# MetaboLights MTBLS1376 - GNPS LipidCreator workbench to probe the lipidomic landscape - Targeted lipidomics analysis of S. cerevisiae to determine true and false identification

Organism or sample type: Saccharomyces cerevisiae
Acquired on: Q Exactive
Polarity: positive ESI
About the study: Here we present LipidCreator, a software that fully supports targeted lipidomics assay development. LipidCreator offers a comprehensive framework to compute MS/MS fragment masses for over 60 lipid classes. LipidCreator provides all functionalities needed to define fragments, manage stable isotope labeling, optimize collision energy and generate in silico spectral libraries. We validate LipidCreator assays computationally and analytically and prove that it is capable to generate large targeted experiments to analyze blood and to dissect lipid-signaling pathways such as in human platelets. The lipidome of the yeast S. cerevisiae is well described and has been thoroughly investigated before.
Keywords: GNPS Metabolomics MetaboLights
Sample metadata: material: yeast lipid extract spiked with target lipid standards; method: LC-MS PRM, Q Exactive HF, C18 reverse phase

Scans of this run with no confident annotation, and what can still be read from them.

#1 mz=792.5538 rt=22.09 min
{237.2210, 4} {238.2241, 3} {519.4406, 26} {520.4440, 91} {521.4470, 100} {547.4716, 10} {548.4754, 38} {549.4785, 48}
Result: Tentative composition C45H79NO8P+.

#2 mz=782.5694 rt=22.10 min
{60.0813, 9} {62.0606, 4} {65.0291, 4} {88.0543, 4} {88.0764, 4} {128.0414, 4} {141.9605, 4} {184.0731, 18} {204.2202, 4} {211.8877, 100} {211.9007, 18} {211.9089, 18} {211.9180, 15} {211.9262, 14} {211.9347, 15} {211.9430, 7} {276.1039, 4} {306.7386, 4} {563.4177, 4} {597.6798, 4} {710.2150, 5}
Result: Tentative composition C44H81NO8P+. Much of the strong signal is not assigned to this ion.

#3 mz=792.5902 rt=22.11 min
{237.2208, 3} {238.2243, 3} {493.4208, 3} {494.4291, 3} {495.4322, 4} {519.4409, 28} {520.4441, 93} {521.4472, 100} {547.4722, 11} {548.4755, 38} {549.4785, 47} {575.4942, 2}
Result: Tentative composition C46H83NO7P+. Confidence 0.59.
Assigned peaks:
  547.4722 C35H63O4+
  519.4409 C33H59O4+

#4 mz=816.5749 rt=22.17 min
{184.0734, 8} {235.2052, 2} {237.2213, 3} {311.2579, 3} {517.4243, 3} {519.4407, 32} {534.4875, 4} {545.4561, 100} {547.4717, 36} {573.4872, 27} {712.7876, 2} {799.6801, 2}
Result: Tentative composition C44H83NO10P+. Confidence 0.62.
Assigned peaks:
  573.4872 C37H65O4+
  547.4717 C35H63O4+
  545.4561 C35H61O4+
  519.4407 C33H59O4+
  184.0734 C5H15NO4P+

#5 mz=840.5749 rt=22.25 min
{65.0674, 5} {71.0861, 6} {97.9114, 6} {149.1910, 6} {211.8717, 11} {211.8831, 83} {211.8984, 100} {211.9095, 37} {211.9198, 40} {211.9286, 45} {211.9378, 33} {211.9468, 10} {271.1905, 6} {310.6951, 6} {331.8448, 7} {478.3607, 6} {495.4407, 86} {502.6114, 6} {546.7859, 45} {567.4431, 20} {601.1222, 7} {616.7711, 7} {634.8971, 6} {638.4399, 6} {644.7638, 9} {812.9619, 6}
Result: Tentative composition C46H83NO10P+. A better scan would help confirm this. Much of the strong signal is not assigned to this ion.

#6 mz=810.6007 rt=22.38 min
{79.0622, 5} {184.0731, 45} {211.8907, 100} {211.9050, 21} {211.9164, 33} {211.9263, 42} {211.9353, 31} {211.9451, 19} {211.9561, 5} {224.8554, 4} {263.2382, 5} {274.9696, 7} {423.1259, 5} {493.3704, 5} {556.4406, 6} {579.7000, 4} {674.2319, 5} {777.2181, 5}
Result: Ion formula C46H85NO8P+; adduct and structure open.

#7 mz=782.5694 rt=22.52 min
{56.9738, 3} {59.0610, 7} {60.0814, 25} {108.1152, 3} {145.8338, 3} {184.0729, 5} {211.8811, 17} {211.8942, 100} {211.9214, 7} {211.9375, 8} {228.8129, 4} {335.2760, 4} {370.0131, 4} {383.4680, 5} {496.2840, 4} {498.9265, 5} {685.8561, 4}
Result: Tentative composition C44H81NO8P+. A better scan would help confirm this. Much of the strong signal is not assigned to this ion.

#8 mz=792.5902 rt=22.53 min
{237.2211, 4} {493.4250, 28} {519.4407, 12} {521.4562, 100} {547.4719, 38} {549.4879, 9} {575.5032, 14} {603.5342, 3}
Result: Tentative composition C46H83NO7P+. Another ion of the same compound would help confirm this. Confidence 0.57.
Assigned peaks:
  575.5032 C37H67O4+
  549.4879 C35H65O4+
  547.4719 C35H63O4+
  521.4562 C33H61O4+
  519.4407 C33H59O4+
  493.4250 C31H57O4+

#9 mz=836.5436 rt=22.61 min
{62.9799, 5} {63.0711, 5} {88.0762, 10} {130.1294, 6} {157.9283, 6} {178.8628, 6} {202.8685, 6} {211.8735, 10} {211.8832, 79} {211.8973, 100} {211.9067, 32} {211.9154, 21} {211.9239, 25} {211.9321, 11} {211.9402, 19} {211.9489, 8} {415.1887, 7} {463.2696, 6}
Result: Tentative composition C46H79NO10P+. This spectrum alone may not be enough to confirm it. Much of the strong signal is not assigned to this ion.

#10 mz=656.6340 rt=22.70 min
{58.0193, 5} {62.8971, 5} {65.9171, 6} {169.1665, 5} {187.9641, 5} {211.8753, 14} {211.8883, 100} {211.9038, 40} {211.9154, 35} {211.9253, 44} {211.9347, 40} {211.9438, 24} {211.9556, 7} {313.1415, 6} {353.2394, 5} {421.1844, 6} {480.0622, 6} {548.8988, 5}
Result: Likely inorganic or metal-containing ion. A better scan would help confirm this. Confidence 0.78.

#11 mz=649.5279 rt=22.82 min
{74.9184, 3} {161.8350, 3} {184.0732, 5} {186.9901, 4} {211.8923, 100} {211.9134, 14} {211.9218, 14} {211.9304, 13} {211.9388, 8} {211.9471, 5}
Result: Tentative composition C35H74N2O6P+. Much of the strong signal is not assigned to this ion.

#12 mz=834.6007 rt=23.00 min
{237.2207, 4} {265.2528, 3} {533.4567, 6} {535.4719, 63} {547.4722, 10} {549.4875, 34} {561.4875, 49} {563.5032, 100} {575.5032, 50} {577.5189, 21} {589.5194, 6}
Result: Tentative composition C48H85NO8P+. Confidence 0.59.
Assigned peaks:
  589.5194 C38H69O4+
  577.5189 C37H69O4+
  575.5032 C37H67O4+
  563.5032 C36H67O4+
  561.4875 C36H65O4+
  549.4875 C35H65O4+
  547.4722 C35H63O4+
  535.4719 C34H63O4+
  533.4567 C34H61O4+

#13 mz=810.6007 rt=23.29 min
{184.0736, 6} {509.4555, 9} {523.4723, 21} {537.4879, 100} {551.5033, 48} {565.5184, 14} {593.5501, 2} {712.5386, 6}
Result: Tentative composition C46H85NO8P+. Confidence 0.75.
Assigned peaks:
  565.5184 C36H69O4+
  551.5033 C35H67O4+
  537.4879 C34H65O4+
  523.4723 C33H63O4+
  509.4555 C32H61O4+
  184.0736 C5H15NO4P+

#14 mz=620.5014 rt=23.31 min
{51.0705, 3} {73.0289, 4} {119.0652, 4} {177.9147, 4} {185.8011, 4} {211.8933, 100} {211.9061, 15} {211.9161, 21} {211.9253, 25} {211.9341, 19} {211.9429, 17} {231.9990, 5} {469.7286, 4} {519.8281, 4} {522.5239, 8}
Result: Tentative composition C34H71NO6P+. Much of the strong signal is not assigned to this ion.

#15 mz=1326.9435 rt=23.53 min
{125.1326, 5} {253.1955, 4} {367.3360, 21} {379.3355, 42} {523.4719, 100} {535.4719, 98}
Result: Tentative composition C70H138NO17P2+. Much of the strong signal is not assigned to this ion.

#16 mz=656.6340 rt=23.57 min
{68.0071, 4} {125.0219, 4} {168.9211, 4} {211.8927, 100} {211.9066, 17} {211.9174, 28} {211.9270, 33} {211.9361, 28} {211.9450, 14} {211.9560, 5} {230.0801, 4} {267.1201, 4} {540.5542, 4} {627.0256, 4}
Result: Likely inorganic or metal-containing ion. Confidence 0.80.
